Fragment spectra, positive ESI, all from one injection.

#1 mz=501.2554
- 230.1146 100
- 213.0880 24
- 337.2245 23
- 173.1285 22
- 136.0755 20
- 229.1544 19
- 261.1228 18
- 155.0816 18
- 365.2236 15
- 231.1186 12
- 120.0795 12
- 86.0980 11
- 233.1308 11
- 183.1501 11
Small ions: 155.0816 C7H11N2O2+. No formula scored well. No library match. Retention time: 2.8 min.

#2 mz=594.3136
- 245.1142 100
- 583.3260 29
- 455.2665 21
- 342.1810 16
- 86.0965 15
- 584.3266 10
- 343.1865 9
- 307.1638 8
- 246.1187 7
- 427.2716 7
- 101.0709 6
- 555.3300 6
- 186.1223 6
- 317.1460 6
Small ions: 101.0709 C4H9N2O+, 86.0965 C5H12N+. No formula scored well. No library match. Retention time: 2.9 min.

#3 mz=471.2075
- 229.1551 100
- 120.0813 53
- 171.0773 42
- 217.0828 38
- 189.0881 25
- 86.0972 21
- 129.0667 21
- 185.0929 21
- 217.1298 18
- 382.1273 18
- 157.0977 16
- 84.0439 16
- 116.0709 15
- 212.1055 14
Small ions: 120.0813 C8H10N+, 116.0709 C5H10NO2+, 86.0972 C5H12N+, 84.0439 C4H6NO+. Possible markers: 120.0813 (phenylalanine immonium), 86.0972 (leucine or isoleucine immonium), 84.0439 (glutamate or glutamine fragment). No formula scored well. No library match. Retention time: 2.9 min.

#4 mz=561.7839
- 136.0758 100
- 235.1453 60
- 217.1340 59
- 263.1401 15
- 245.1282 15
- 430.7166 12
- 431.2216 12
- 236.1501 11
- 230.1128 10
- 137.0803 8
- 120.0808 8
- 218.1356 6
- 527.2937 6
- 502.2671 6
Small ions: 136.0758 C8H10NO+, 120.0808 C8H10N+. Possible markers: 136.0758 (tyrosine immonium). No formula scored well. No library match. Retention time: 2.9 min.

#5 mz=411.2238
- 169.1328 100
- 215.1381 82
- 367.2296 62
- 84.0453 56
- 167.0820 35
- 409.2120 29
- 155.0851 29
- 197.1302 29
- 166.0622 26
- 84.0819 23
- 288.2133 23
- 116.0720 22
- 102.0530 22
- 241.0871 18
Best ion formula, uncertain: C19H31N4O6+. Retention time: 3.0 min.

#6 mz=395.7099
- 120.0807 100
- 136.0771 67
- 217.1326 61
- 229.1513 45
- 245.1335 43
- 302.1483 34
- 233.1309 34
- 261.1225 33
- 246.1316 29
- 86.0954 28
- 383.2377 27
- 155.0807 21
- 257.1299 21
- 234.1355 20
Small ions: 120.0807 C8H10N+. Possible markers: 120.0807 (phenylalanine immonium). No formula scored well. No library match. Retention time: 3.0 min.

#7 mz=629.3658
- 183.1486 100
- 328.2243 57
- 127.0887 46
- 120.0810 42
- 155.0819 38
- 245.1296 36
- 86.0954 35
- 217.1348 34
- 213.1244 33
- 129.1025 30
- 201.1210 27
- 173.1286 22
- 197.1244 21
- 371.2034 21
Best ion formula, uncertain: C32H49N6O7+. Confidence 0.79. Retention time: 3.0 min.
Possible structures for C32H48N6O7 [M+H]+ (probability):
- CCC(C)C(NC(=O)C1CCCN1C(=O)C(Cc1ccccc1)NC(=O)C1CCCN1C(=O)CN)C(=O)NC(C(=O)O)C(C)C: 0.14
- CCC(C)C(NC(=O)C(NC(=O)C1CCCN1C(=O)C(Cc1ccccc1)NC(=O)C1CCCN1C(=O)CN)C(C)C)C(=O)O: 0.06
- something else: 0.80
Fragment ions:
- 120.0810 C8H10N+
- 129.1025 C6H13N2O+
- 155.0819 C7H11N2O2+
- 173.1286 C8H17N2O2+
- 183.1486 C10H19N2O+
- 197.1244 C5H17N4O4+
- 213.1244 C10H17N2O3+
- 245.1296 C14H17N2O2+
- 371.2034 C15H27N6O5+

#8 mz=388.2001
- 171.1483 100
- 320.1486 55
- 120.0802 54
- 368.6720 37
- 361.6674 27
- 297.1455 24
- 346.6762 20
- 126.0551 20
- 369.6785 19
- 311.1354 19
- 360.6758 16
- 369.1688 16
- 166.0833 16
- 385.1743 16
Small ions: 126.0551 C6H8NO2+, 120.0802 C8H10N+. Possible markers: 120.0802 (phenylalanine immonium). No formula scored well. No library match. Retention time: 3.1 min.

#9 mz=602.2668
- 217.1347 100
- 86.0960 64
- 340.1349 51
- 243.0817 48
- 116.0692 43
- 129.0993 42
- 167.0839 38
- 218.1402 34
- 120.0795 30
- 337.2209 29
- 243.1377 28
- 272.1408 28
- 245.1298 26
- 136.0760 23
Ion C29H40N5O7S+, likely [M+H]+ of C29H39N5O7S; structure open. This scan alone may not settle the call. Confidence 0.82. Retention time: 3.2 min.
Possible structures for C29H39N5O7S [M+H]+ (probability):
- CSCCC(NC(=O)C1CCC(=O)N1)C(=O)N1CCCC1C(=O)NC(Cc1ccccc1)C(=O)N1CCCC1C(=O)O (in silico): 0.18
- something else: 0.82
Fragment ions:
- 86.0960 C5H12N+
- 136.0760 C8H10NO+
- 217.1347 C13H17N2O+
- 243.0817 C18H11O+
- 243.1377 C16H19O2+

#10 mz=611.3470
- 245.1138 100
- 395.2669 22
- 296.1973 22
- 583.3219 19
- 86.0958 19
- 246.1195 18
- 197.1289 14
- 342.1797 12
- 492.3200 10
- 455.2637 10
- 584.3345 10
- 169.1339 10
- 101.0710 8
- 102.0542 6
Small ions: 169.1339 C9H17N2O+, 102.0542 C4H8NO2+, 101.0710 C4H9N2O+, 86.0958 C5H12N+. Possible markers: 86.0958 (leucine or isoleucine immonium). No formula scored well. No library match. Retention time: 3.2 min.

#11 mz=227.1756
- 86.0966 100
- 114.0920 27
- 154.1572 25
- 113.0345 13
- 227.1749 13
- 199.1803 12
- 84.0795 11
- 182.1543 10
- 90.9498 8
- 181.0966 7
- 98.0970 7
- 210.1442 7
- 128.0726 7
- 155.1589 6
Ion C12H23N2O2+, likely [M+H]+ of C12H22N2O2; structure open. Likely class: Carboxylic acids and derivatives. This scan alone may not settle the call. Confidence 0.76. Retention time: 3.2 min.
Possible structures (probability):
- Leucylleucine, CC(C)CC(N)C(=O)NC(CC(C)C)C(=O)O as [M+H-H2O]+: 0.10
- Cyclo(L-leucyl-leucyl), CC(C)CC1NC(=O)C(CC(C)C)NC1=O as [M+H]+: 0.08
- Cyclo-(Leu-Ile), CCC(C)C1N=C(O)C(CC(C)C)N=C1O as [M+H]+: 0.05
- something else: 0.77
Fragment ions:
- 86.0966 C5H12N+
- 98.0970 C6H12N+
- 113.0345 C4H5N2O2+
- 114.0920 C6H12NO+
- 182.1543 C11H20NO+ (CH3NO lost)
- 199.1803 C11H23N2O+ (CO lost)
- 227.1749 C12H23N2O2+ (precursor)

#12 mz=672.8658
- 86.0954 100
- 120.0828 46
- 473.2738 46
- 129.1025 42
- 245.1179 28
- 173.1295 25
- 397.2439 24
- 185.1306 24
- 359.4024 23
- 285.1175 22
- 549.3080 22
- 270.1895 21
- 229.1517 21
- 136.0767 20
Small ions: 129.1025 C6H13N2O+. No formula scored well. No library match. Retention time: 3.2 min.

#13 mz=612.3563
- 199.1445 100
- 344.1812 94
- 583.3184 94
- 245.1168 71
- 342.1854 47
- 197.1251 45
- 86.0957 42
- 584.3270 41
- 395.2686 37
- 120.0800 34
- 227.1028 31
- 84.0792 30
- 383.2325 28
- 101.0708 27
Losses from the precursor: C2H4 to 584.3270. Small ions: 120.0800 C8H10N+, 101.0708 C4H9N2O+, 86.0957 C5H12N+. Possible markers: 120.0800 (phenylalanine immonium), 86.0957 (leucine or isoleucine immonium). No formula scored well. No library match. Retention time: 3.3 min.

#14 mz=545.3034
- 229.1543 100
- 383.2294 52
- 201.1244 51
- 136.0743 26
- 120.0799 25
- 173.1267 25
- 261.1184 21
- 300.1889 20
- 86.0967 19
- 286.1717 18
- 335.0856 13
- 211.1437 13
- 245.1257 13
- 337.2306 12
Small ions: 120.0799 C8H10N+, 86.0967 C5H12N+. Possible markers: 120.0799 (phenylalanine immonium), 86.0967 (leucine or isoleucine immonium). No formula scored well. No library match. Retention time: 3.3 min.

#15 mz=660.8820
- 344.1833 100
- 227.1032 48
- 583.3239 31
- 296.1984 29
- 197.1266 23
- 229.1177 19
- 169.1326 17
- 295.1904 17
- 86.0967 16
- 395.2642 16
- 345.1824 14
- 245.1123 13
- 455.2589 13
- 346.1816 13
Small ions: 86.0967 C5H12N+. Possible markers: 86.0967 (leucine or isoleucine immonium). No formula scored well. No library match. Retention time: 3.3 min.

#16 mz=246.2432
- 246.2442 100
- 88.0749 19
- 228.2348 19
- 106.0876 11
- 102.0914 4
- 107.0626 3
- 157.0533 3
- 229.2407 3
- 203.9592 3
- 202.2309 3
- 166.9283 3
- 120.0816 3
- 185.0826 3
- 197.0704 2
Composition C14H32NO2+; not identified further. Retention time: 3.6 min.

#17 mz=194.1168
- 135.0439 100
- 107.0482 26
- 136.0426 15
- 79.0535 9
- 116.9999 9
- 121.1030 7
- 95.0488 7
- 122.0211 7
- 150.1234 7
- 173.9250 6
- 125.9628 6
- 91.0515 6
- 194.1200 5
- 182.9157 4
Composition C11H16NO2+; not identified further. This scan alone may not settle the call. Confidence 0.98. Retention time: 3.8 min.
Fragment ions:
- 79.0535 C6H7+
- 95.0488 C6H7O+ (C5H9NO lost)
- 107.0482 C7H7O+ (C4H9NO lost)
- 135.0439 C8H7O2+ (C3H9N lost)

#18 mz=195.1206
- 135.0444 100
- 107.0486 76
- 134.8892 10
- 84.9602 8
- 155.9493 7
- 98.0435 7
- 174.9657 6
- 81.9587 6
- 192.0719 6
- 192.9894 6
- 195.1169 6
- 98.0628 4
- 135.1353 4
Composition C11H16NO2+; not identified further. The selected precursor is its M+1 isotope peak. Confidence 0.93. Retention time: 4.1 min.

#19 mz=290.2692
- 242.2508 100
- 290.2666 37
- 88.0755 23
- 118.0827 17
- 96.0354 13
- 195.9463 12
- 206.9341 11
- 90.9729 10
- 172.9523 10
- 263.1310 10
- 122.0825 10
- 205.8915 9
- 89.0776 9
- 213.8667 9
Best ion formula, uncertain: C16H36NO3+. This scan alone may not settle the call. Some main peaks are unassigned, so the spectrum may be mixed. Retention time: 4.3 min.

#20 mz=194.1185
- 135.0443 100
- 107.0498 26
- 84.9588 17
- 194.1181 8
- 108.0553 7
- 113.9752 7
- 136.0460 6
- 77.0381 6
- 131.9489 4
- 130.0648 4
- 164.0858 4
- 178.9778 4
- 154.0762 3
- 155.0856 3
Composition C11H16NO2+; not identified further. This scan alone may not settle the call. Confidence 0.97. Retention time: 4.3 min.
Fragment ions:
- 77.0381 C6H5+
- 107.0498 C7H7O+ (C4H9NO lost)
- 130.0648 C9H8N+ (C2H8O2 lost)
- 135.0443 C8H7O2+ (C3H9N lost)
- 194.1181 C11H16NO2+ (precursor)

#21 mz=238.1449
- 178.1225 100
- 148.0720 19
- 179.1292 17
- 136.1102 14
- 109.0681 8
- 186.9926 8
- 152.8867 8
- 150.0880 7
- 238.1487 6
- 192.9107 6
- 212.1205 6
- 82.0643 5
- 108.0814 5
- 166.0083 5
Ion C13H20NO3+, likely [M+H]+ of C13H19NO3; structure open. This scan alone may not settle the call. Confidence 0.82. Retention time: 4.3 min.
Fragment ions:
- 82.0643 C5H8N+
- 108.0814 C7H10N+
- 178.1225 C11H16NO+ (C2H4O2 lost)

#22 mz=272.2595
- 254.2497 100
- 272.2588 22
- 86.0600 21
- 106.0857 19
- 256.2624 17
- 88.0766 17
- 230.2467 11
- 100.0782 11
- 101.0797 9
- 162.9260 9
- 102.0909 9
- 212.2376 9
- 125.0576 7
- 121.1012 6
Best ion formula, uncertain: C16H34NO2+. Retention time: 4.4 min.

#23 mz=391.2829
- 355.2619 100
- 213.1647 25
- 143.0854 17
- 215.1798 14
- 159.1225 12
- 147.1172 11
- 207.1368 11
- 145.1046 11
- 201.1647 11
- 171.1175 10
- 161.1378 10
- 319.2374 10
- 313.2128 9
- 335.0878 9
Ion C24H39O4+, likely [M+H]+ of C24H38O4; structure open. Likely class: Steroids and steroid derivatives. Confidence 0.84. Retention time: 4.7 min.
Possible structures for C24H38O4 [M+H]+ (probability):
- Apocholic acid, CC(CCC(=O)O)C1CCC2=C3CCC4CC(O)CCC4(C)C3CC(O)C21C: 0.07
- 12alpha-hydroxy-3-oxo-5beta-cholan-24-oate, CC(CCC(=O)O)C1CCC2C3CCC4CC(=O)CCC4(C)C3CC(O)C12C: 0.04
- 3a,7k-chenodeoxy-cholic-acid, CC(CCC(=O)O)C1CCC2C3C(=O)CC4CC(O)CCC4(C)C3CCC12C: 0.03
- something else: 0.86
Fragment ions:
- 143.0854 C11H11+
- 147.1172 C11H15+
- 171.1175 C13H15+
- 201.1647 C15H21+
- 207.1368 C13H19O2+
- 213.1647 C16H21+
- 215.1798 C16H23+
- 355.2619 C24H35O2+ (2 H2O lost)

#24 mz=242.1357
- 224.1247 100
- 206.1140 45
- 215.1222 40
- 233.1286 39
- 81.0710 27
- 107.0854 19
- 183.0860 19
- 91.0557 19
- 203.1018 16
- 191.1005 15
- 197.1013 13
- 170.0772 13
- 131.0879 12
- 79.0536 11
Losses from the precursor: H2O to 224.1247, 2 H2O to 206.1140. No formula scored well. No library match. Retention time: 4.8 min.

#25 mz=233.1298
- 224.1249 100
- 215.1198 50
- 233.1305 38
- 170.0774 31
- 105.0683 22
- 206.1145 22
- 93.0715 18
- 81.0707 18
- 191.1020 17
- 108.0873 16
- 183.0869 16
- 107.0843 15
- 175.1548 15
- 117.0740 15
Losses from the precursor: H2O to 215.1198. Small ions: 81.0707 C6H9+. No formula scored well. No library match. Retention time: 4.8 min.

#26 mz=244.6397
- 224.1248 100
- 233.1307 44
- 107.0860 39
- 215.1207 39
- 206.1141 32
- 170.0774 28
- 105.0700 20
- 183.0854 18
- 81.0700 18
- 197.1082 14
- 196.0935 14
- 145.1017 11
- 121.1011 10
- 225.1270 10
No formula scored well. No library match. Retention time: 4.8 min.

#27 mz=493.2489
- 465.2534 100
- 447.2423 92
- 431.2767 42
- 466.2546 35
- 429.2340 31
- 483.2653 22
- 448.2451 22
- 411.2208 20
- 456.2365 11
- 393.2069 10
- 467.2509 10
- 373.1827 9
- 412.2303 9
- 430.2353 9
Losses from the precursor: CO to 465.2534, CH2O2 to 447.2423, CH2O2 + H2O to 429.2340. Candidate ion formulas, none certain: C24H37N4O5S+, score 0.14. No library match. Retention time: 4.8 min.

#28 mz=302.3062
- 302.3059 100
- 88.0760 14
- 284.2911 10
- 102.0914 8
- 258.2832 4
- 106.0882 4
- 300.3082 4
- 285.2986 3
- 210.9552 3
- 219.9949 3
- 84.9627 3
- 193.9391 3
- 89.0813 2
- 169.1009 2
Composition C18H40NO2+; not identified further. Retention time: 4.9 min.

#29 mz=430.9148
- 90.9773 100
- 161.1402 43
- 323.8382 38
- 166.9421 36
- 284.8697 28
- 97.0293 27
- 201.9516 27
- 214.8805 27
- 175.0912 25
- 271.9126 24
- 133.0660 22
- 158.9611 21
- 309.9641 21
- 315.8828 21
Likely inorganic or metal-containing ion. Confidence 0.65. Retention time: 5.0 min.

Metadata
Mass spectrometer: maXis
Study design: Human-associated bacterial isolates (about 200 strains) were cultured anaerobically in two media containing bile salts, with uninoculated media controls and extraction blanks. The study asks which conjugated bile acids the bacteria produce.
Strain: Propionibacterium acnes HL036PA3
Method: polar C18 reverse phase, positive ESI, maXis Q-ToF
Extract: methanol
Time: 72 h anaerobic incubation
Medium: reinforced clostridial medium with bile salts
Run type: medium control
Data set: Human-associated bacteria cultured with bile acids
